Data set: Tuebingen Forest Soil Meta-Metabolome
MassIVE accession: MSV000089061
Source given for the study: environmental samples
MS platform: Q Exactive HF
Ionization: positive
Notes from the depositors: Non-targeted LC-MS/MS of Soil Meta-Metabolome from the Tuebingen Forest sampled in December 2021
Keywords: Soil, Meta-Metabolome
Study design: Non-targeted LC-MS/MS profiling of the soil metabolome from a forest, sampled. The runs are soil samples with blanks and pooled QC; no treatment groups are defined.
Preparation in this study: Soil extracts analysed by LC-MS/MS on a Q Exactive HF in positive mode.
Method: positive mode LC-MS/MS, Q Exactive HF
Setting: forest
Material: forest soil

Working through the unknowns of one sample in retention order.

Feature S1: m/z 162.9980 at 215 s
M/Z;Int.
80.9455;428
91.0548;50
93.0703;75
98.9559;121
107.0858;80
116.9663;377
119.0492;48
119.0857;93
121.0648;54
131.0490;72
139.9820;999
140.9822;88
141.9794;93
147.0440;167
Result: Likely inorganic or metal-containing ion.

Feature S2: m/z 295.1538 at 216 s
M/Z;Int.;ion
74.0970;999;
95.0858;375;C7H11+
107.0857;416;C8H11+
121.1013;666;
141.0546;554;C7H9O3+
145.1011;440;
159.1167;683;
185.1324;329;C14H17+
187.1115;345;C13H15O+
205.1218;346;C13H17O2+ loss of C3H6O3
231.1378;511;C15H19O2+ loss of CH2O2 + H2O
233.1168;644;C14H17O3+ loss of C2H6O2
249.1478;966;C15H21O3+ loss of CH2O2
251.1787;430;
Result: Likely formula C16H22O5 ([M+H]+, ion C16H23O5+).
Ranked candidates for C16H22O5 [M+H]+: Oidiolactone e, CC1(C(=O)O)CCCC2(C)C3CC(=O)OCC3(O)C=CC12: 0.10; something else: 0.90

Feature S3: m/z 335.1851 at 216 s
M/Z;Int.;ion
74.0970;999;
85.0652;156;C5H9O+
93.0702;139;C7H9+
95.0860;193;C7H11+
107.0858;183;C8H11+
109.1014;147;C8H13+
119.0856;164;C9H11+
133.1012;134;
135.0806;149;C9H11O+
149.0597;137;C9H9O2+
157.1013;141;
159.1169;153;
271.1685;188;
335.1834;345;precursor
Result: Ion formula C19H27O5+; adduct and structure open.

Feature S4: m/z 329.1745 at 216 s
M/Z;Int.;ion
74.0970;999;
107.0859;217;C8H11+
159.0803;693;C11H11O+
171.0801;248;C12H11O+
185.0957;249;C13H13O+
227.1428;639;C16H19O+
265.1580;462;C19H21O+ loss of CH2O2 + H2O
267.1734;262;
273.1481;210;C17H21O3+ loss of C3H4O
283.1686;315;C19H23O2+ loss of CH2O2
285.1842;271;C19H25O2+ loss of CO2
290.1743;216;
314.1743;228;
329.1740;911;precursor
Result: Ion formula C20H25O4+; adduct and structure open.

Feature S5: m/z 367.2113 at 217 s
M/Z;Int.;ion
74.0970;999;
81.0339;178;C5H5O+
147.0805;170;
159.1168;199;
203.1430;163;C14H19O+
229.1586;211;C16H21O+
245.1535;158;C16H21O2+
249.1478;470;C15H21O3+
267.1738;140;C19H23O+
285.1846;277;C19H25O2+ loss of CH6O4
289.1788;188;
303.1945;156;
331.1900;210;C20H27O4+ loss of 2 H2O
367.2116;531;precursor
Result: Likely formula C20H30O6 ([M+H]+, ion C20H31O6+).

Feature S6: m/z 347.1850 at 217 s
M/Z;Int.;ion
59.0498;385;C3H7O+
74.0970;999;
107.0858;215;C8H11+
121.1012;189;
159.1167;239;
203.1066;397;C13H15O2+
225.1276;485;C16H17O+
283.1689;949;C19H23O2+ loss of CH2O2 + H2O
284.1726;205;
285.1844;346;C19H25O2+ loss of CH2O3
303.1954;202;C19H27O3+ loss of CO2
329.1747;384;C20H25O4+ loss of H2O
331.1897;201;
347.1849;468;precursor
Result: Ion formula C20H27O5+; adduct and structure open.

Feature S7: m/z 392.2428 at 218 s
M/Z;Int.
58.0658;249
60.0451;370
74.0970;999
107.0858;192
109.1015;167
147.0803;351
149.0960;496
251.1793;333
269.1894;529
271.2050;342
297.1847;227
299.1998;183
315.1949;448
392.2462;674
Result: Fragments with one fitting formula: 109.1015 C8H13+, 107.0858 C8H11+, 74.0970 C4H12N+. No confident formula. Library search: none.

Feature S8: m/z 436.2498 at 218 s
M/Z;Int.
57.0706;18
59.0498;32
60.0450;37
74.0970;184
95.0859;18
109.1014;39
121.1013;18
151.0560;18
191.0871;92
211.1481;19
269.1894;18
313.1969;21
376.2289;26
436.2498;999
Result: Losses from the precursor: C2H4O2 to 376.2289. Fragments with one fitting formula: 109.1014 C8H13+, 95.0859 C7H11+, 74.0970 C4H12N+. No confident formula. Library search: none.

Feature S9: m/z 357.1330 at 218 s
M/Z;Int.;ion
74.0970;181;
137.0596;999;C8H9O2+
138.0630;102;
143.0491;49;C10H7O+
147.0805;45;
151.0389;421;C8H7O3+
152.0423;41;
175.0751;48;C11H11O2+
203.0701;76;C12H11O3+
327.1221;66;C19H19O5+ loss of CH2O
357.1277;67;
Result: Likely formula C20H20O6 ([M+H]+, ion C20H21O6+).
Ranked candidates: Pluviatilol, COc1cc(C2OCC3C(c4ccc5c(c4)OCO5)OCC23)ccc1O as [M+H]+: 0.24; 6-hydroxypinoresinol, COc1cc(C2OCC3C2COC3(O)c2ccc(O)c(OC)c2)ccc1O as [M+H-H2O]+: 0.09; something else: 0.67

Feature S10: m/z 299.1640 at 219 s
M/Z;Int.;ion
74.0970;999;
95.0859;264;C7H11+
107.0858;239;C8H11+
145.1013;378;
147.0803;293;
155.0855;256;C12H11+
159.0805;379;C11H11O+
173.0957;229;C12H13O+
185.0957;237;C13H13O+
197.0960;283;C14H13O+
199.1120;252;C14H15O+
211.1478;295;C16H19+ loss of C3H4O3
253.1589;791;C18H21O+ loss of CH2O2
299.1628;318;precursor
Result: Ion formula C19H23O3+; adduct and structure open.

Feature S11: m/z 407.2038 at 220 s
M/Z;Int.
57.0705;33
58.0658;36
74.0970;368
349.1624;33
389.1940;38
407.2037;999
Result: Tentative composition C20H32NaO7+. A better scan would help confirm this.

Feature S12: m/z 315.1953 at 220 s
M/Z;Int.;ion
74.0970;530;
95.0860;303;C7H11+
107.0859;489;C8H11+
121.1013;542;
145.1014;283;
147.0805;835;
149.0960;298;
161.0959;371;C11H13O+
187.1116;587;C13H15O+
195.1172;325;C15H15+
251.1792;662;C19H23+ loss of CH2O2 + H2O
269.1894;999;C19H25O+ loss of CH2O2
297.1840;403;
315.1951;711;precursor
Result: Likely formula C20H26O3 ([M+H]+, ion C20H27O3+).

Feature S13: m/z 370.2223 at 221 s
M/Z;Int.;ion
57.0706;94;C4H9+
74.0970;999;
107.0495;129;C7H7O+
109.1015;97;C8H13+
121.1013;69;
137.0598;115;C8H9O2+
147.0804;288;
151.0388;96;C8H7O3+
159.0805;68;C11H11O+
189.0909;80;C12H13O2+
229.1587;128;C16H21O+
267.1740;218;
275.1642;109;C17H23O3+ loss of C2H9NO3
313.1792;120;
Result: Tentative composition C19H32NO6+.

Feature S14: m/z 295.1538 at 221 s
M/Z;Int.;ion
74.0971;470;
107.0857;325;C8H11+
121.0288;331;C7H5O2+
121.1014;409;
131.0494;274;C9H7O+
133.0649;695;C9H9O+
135.0804;382;C9H11O+
145.1012;264;
151.0753;270;C9H11O2+
159.1167;296;
163.0753;999;C10H11O2+
195.1169;444;C15H15+
249.1474;531;
251.1794;650;
Result: Likely formula C16H22O5 ([M+H]+, ion C16H23O5+).

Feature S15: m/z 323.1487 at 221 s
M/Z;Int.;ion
74.0970;999;
81.0703;153;C6H9+
95.0859;152;C7H11+
107.0860;236;C8H11+
121.1012;158;
137.0601;187;C8H9O2+
145.1015;156;
171.1165;179;
185.1327;200;C14H17+
213.1275;180;C15H17O+
217.1223;233;C14H17O2+
231.1379;369;C15H19O2+ loss of C2H4O4
259.1320;210;
323.1497;144;precursor
Result: Likely formula C17H22O6 ([M+H]+, ion C17H23O6+).
Ranked candidates for C17H22O6 [M+H]+: CC(C)(C)C12CC3OC(=O)C4(CCCC34C13COC(=O)C3O)O2: 0.07; CC1CCC23C4C(=O)OC2(OC2OC(=O)C4C2(C)C3(C)C)C1O: 0.03; something else: 0.90

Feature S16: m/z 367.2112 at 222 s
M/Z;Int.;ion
57.0705;88;C4H9+
74.0970;999;
95.0859;87;C7H11+
107.0494;163;C7H7O+
107.0858;94;C8H11+
109.1014;144;C8H13+
147.0804;321;
159.1168;92;
189.0909;130;C12H13O2+
229.1584;173;C16H21O+
245.1519;95;
249.1480;136;C15H21O3+
275.1635;155;C17H23O3+ loss of C3H8O3
291.1586;103;C17H23O4+ loss of C3H8O2
Result: Likely formula C20H30O6 ([M+H]+, ion C20H31O6+).

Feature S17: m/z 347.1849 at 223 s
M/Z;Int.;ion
59.0498;211;C3H7O+
74.0970;999;
85.0653;152;C5H9O+
145.1012;103;
159.0804;95;C11H11O+
199.1120;98;C14H15O+
203.1064;310;C13H15O2+
225.1273;228;C16H17O+
243.1380;108;C16H19O2+
267.1739;96;C19H23O+ loss of CH4O4
283.1687;292;C19H23O2+ loss of CH2O2 + H2O
285.1848;115;C19H25O2+ loss of CH2O3
329.1739;124;
347.1855;597;precursor
Result: Ion formula C20H27O5+; adduct and structure open.

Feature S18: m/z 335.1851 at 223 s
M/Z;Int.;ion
74.0970;999;
81.0705;154;C6H9+
93.0704;148;C7H9+
95.0860;164;C7H11+
107.0859;225;C8H11+
119.0858;150;C9H11+
135.0806;150;C9H11O+
145.1015;144;
149.0960;151;
159.1170;185;
161.0964;133;C11H13O+
271.1681;140;
317.1743;139;C19H25O4+ loss of H2O
335.1835;230;precursor
Result: Ion formula C19H27O5+; adduct and structure open.

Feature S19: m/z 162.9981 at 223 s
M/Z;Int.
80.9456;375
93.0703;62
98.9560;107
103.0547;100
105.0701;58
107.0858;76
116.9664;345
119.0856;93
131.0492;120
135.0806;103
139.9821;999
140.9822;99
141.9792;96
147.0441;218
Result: Likely inorganic or metal-containing ion. A better scan would help confirm this.

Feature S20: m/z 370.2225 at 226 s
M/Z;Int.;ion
74.0970;999;C4H12N+
107.0858;110;C8H11+
121.1012;135;
131.0854;134;
133.1011;147;
137.0597;125;C8H9O2+
147.0803;293;
151.0389;161;C8H7O3+
239.1793;136;C18H23+
251.1794;183;
267.1739;450;
269.1896;305;
313.1791;347;
315.1952;207;
Result: Tentative composition C19H32NO6+. This ion alone may not settle the call.

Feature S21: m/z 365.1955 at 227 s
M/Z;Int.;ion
74.0970;999;
107.0858;217;C8H11+
109.1015;169;C8H13+
135.0804;141;C9H11O+
229.1584;205;C16H21O+
245.1528;219;
247.1690;223;C16H23O2+
283.1682;143;
285.1839;137;
291.1583;251;
293.1750;140;C17H25O4+ loss of C3H4O2
301.1785;158;
331.1892;168;
365.1961;298;precursor
Result: Likely formula C20H28O6 ([M+H]+, ion C20H29O6+).

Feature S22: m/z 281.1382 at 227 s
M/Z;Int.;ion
74.0970;999;
99.0443;219;C5H7O2+
105.0701;203;C8H9+
107.0858;268;C8H11+
109.1015;350;C8H13+
147.1169;297;
171.1168;264;
175.1114;426;C12H15O+
189.1276;420;C13H17O+ loss of C2H4O4
199.1117;506;C14H15O+ loss of CH6O4
217.1223;775;C14H17O2+ loss of CH2O2 + H2O
221.1157;204;
235.1323;448;C14H19O3+ loss of CH2O2
263.1272;771;C15H19O4+ loss of H2O
Result: Likely formula C15H20O5 ([M+H]+, ion C15H21O5+).

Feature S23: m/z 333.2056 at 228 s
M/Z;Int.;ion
74.0970;999;
95.0859;585;C7H11+
105.0702;574;C8H9+
107.0858;882;C8H11+
119.0857;602;C9H11+
121.1014;599;
133.1013;568;
145.1012;502;
147.0803;877;
149.0961;595;
159.1169;742;
187.1119;606;C13H15O+
315.1955;566;C20H27O3+ loss of H2O
333.2068;623;precursor
Result: Ion formula C20H29O4+; adduct and structure open.

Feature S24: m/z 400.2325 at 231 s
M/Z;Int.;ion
57.0705;91;C4H9+
74.0970;999;
75.1005;53;
107.0857;64;C8H11+
167.1066;64;C10H15O2+
175.0757;48;C11H11O2+
Result: Tentative composition C20H34NO7+.

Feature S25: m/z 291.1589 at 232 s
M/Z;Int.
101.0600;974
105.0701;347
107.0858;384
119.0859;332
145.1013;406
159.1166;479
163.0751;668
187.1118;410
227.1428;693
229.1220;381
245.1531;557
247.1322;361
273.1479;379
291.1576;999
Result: Losses from the precursor: H2O to 273.1479, CH2O2 to 245.1531, CH2O2 + H2O to 227.1428. Fragments with one fitting formula: 119.0859 C9H11+, 107.0858 C8H11+, 105.0701 C8H9+, 101.0600 C5H9O2+. No confident formula. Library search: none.

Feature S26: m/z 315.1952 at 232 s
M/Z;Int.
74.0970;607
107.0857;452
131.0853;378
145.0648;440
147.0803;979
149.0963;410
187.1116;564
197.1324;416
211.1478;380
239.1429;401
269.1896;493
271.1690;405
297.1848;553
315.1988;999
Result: Losses from the precursor: H2O to 297.1848, CH2O2 to 269.1896. Fragments with one fitting formula: 107.0857 C8H11+, 74.0970 C4H12N+. No confident formula. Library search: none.

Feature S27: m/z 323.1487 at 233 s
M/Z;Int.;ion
74.0970;999;
81.0704;122;C6H9+
107.0858;131;C8H11+
109.0651;121;C7H9O+
121.1013;103;
137.0595;146;C8H9O2+
159.1169;95;
213.1271;168;C15H17O+
215.1427;180;C15H19O+
217.1222;181;C14H17O2+
231.1379;159;C15H19O2+ loss of C2H4O4
259.1333;225;C16H19O3+ loss of CH2O2 + H2O
263.1290;134;C15H19O4+ loss of C2H4O2
323.1469;180;precursor
Result: Likely formula C17H22O6 ([M+H]+, ion C17H23O6+).
Ranked candidates for C17H22O6 [M+H]+: CC(C)(C)C12CC3OC(=O)C4(CCCC34C13COC(=O)C3O)O2: 0.07; CC1CCC23C4C(=O)OC2(OC2OC(=O)C4C2(C)C3(C)C)C1O: 0.03; something else: 0.90

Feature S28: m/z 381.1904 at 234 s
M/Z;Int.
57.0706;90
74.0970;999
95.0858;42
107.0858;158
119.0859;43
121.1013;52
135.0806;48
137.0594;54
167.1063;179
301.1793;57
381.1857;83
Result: Likely formula C20H28O7 ([M+H]+, ion C20H29O7+). Much of the strong signal is not assigned to this ion.

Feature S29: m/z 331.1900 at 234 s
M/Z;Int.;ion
74.0970;434;
95.0859;311;C7H11+
107.0858;406;C8H11+
133.1011;325;
145.1012;284;
159.1170;303;
185.0959;300;C13H13O+
203.1067;373;C13H15O2+
227.1432;302;C16H19O+
267.1736;432;C19H23O+ loss of CH2O2 + H2O
269.1891;310;
285.1841;420;
287.2000;385;C19H27O2+ loss of CO2
331.1896;999;precursor
Result: Ion formula C20H27O4+; adduct and structure open.
